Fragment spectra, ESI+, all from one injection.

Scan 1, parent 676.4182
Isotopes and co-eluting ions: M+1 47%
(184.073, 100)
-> Probably PC 26:3;O2, C34H62NO10P, as [M+H]+. Retention time: 4.0 min. CE 30.
Peak formulas, by exact mass: 184.073 C5H15NO4P+

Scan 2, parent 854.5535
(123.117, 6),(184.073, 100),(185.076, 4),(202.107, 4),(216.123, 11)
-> Tentative composition C46H81NO11P+. The spectrum may be mixed. Retention time: 4.0 min. CE 30.
Peak formulas, by exact mass: 216.123 C10H18NO4+; 202.107 C9H16NO4+; 184.073 C5H15NO4P+; 123.117 C9H15+

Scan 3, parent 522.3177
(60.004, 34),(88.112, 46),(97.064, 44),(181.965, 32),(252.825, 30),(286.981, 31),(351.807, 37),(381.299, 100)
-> Probably PE 20:1, C25H48NO8P, as [M+H]+. A better scan would help confirm this. The spectrum may be mixed. Retention time: 4.0 min. CE 30.
Peak formulas, by exact mass: 381.299 C23H41O4+; 97.064 C6H9O+; 88.112 C5H14N+

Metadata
Instrument: Thermo Orbitrap ID-X Tribrid
Study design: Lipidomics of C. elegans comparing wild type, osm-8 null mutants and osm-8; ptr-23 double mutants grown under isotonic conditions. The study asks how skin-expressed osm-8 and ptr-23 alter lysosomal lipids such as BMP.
Sample metadata: run type: pooled QC; method: positive mode lipidomics, C18; material: Worms; chromatography: Reversed phase; Thermo Accucore Vanquish C18+ UHPLC (100 x 2.1mm, 1.5um)
Project: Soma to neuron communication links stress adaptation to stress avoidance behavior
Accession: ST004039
